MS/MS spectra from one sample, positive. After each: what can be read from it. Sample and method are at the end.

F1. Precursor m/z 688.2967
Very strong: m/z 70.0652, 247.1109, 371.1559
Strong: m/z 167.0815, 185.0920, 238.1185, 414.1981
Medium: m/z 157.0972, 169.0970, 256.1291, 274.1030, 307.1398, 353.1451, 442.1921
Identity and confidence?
Small ions: 169.0970 C8H13N2O2+, 167.0815 C8H11N2O2+, 157.0972 C7H13N2O2+, 70.0652 C4H8N+. Possible markers: 70.0652 (proline immonium). Formula: undetermined. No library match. Retention 159 s.

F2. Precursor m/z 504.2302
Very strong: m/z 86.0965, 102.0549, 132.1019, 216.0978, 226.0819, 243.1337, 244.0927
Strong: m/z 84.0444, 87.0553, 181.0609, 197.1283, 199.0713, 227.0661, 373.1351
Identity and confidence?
Ion formula probably C20H34N5O10+. (p = 0.61). Retention 157 s.
Possible structures for C20H33N5O10 [M+H]+ (probability): CCC(C)C(NC(=O)C(CCC(=O)O)NC(=O)C(CCC(=O)O)NC(=O)CNC(=O)CN)C(=O)O 0.07; CCC(C)C(NC(=O)CNC(=O)CNC(=O)C(CCC(=O)O)NC(=O)C(N)CCC(=O)O)C(=O)O 0.03; not listed 0.90
Peaks: m/z 373.1351 C14H21N4O8+ (loss of C6H13NO2); m/z 244.0927 C9H14N3O5+; m/z 243.1337 C11H19N2O4+; m/z 227.0661 C9H11N2O5+; m/z 226.0819 C9H12N3O4+; m/z 216.0978 C8H14N3O4+; m/z 199.0713 C8H11N2O4+; m/z 197.1283 C10H17N2O2+; m/z 181.0609 C8H9N2O3+; m/z 132.1019 C6H14NO2+; m/z 102.0549 C4H8NO2+; m/z 87.0553 C3H7N2O+; m/z 86.0965 C5H12N+; m/z 84.0444 C4H6NO+

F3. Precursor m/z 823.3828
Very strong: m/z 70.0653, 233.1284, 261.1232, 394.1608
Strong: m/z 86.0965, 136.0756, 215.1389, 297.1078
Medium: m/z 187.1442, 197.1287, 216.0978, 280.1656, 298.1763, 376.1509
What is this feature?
Small ions: 136.0756 C8H10NO+, 86.0965 C5H12N+, 70.0653 C4H8N+. Possible markers: 136.0756 (tyrosine immonium), 86.0965 (leucine or isoleucine immonium), 70.0653 (proline immonium). Formula: undetermined. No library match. Retention 162 s.

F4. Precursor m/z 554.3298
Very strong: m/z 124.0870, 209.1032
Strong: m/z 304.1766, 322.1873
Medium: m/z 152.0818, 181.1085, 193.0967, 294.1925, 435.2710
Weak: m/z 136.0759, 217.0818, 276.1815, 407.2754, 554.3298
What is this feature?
C25H44N7O7+; most likely C25H43N7O7 as [M+H]+. No structure assigned. Class: Polypeptides. (p = 0.77). Retention 161 s.
Peaks: m/z 554.3298 C25H44N7O7+ precursor; m/z 435.2710 C21H35N6O4+ (loss of C4H9NO3); m/z 322.1873 C15H24N5O3+; m/z 304.1766 C15H22N5O2+; m/z 294.1925 C14H24N5O2+; m/z 209.1032 C9H13N4O2+; m/z 193.0967 C10H13N2O2+; m/z 181.1085 C8H13N4O+; m/z 152.0818 C7H10N3O+; m/z 124.0870 C6H10N3+

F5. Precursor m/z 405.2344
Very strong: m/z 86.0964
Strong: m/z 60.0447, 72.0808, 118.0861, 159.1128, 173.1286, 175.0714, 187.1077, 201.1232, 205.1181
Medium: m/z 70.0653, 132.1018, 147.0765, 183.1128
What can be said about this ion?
Ion formula probably C17H33N4O7+. Another ion of the same compound would help confirm this. (p = 0.79). Retention 155 s.
Peaks: m/z 205.1181 C8H17N2O4+; m/z 201.1232 C9H17N2O3+; m/z 187.1077 C8H15N2O3+; m/z 183.1128 C9H15N2O2+; m/z 175.0714 C6H11N2O4+; m/z 173.1286 C8H17N2O2+; m/z 159.1128 C7H15N2O2+; m/z 147.0765 C5H11N2O3+; m/z 132.1018 C6H14NO2+; m/z 118.0861 C5H12NO2+; m/z 86.0964 C5H12N+; m/z 72.0808 C4H10N+; m/z 70.0653 C4H8N+; m/z 60.0447 C2H6NO+

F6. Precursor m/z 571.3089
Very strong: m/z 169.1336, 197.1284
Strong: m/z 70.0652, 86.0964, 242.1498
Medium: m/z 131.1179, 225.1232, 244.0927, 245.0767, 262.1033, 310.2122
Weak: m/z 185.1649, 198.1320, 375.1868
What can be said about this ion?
Ion formula probably C25H43N6O9+. (p = 0.57). Retention 160 s.
Possible structures for C25H42N6O9 [M+H]+ (probability): CC(C)CC(NC(=O)C(NC(=O)C1CCCN1)C(C)C)C(=O)NC(CCC(=O)O)C(=O)NC(CC(N)=O)C(=O)O (in silico) 0.06; CC(C)CC(NC(=O)C(CCC(N)=O)NC(=O)C1CCCN1C(=O)C(N)C(C)C)C(=O)NC(CC(=O)O)C(=O)O 0.05; not listed 0.89
Peaks: m/z 375.1868 C15H27N4O7+ (loss of C10H16N2O2); m/z 310.2122 C16H28N3O3+; m/z 262.1033 C9H16N3O6+; m/z 245.0767 C9H13N2O6+; m/z 244.0927 C9H14N3O5+; m/z 242.1498 C11H20N3O3+; m/z 225.1232 C11H17N2O3+; m/z 197.1284 C10H17N2O2+; m/z 185.1649 C10H21N2O+; m/z 169.1336 C9H17N2O+; m/z 131.1179 C6H15N2O+; m/z 86.0964 C5H12N+; m/z 70.0652 C4H8N+

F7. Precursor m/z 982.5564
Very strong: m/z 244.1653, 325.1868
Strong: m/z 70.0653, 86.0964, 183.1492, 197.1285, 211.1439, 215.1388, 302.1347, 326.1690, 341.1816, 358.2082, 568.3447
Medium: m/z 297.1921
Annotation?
[M+H]+ of C44H75N11O14; a weak lead is CC(C)CC(N)C(=O)NC(C(=O)NC(CCC(=O)O)C(=O)NC(C)C(=O)N1CCCC1C(=O)NC(CC(C)C)C(=O)NC(CC(N)=O)C(=O)N1CCCC1C(=O)NC(CCCCN)C(=O)O)C(C)O or something close to it. Class: Polypeptides. (p = 0.51). Retention 162 s.
Possible structures for C44H75N11O14 [M+H]+ (probability): CC(C)CC(N)C(=O)NC(C(=O)NC(CCC(=O)O)C(=O)NC(C)C(=O)N1CCCC1C(=O)NC(CC(C)C)C(=O)NC(CC(N)=O)C(=O)N1CCCC1C(=O)NC(CCCCN)C(=O)O)C(C)O 0.11; not listed 0.89
Peaks: m/z 326.1690 C11H20N9O3+; m/z 325.1868 C15H25N4O4+; m/z 302.1347 C12H20N3O6+; m/z 297.1921 C14H25N4O3+; m/z 244.1653 C11H22N3O3+; m/z 215.1388 C10H19N2O3+; m/z 211.1439 C11H19N2O2+; m/z 197.1285 C10H17N2O2+; m/z 183.1492 C10H19N2O+; m/z 86.0964 C5H12N+; m/z 70.0653 C4H8N+

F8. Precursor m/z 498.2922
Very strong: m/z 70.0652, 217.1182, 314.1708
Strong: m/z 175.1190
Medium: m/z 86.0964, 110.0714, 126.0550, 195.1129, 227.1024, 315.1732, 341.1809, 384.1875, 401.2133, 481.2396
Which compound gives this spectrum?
Small ions: 126.0550 C6H8NO2+, 110.0714 C5H8N3+, 86.0964 C5H12N+, 70.0652 C4H8N+. Possible markers: 70.0652 (proline immonium). Formula candidates: C23H40N5O7+, score 0.41. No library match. Retention 159 s.

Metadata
Organism listed for the study: Mammalia
Acquired on: Q Exactive
Method: LC-MS/MS, Q Exactive, DDA
Material: in vitro digested food
Extract: 50% methanol
Study: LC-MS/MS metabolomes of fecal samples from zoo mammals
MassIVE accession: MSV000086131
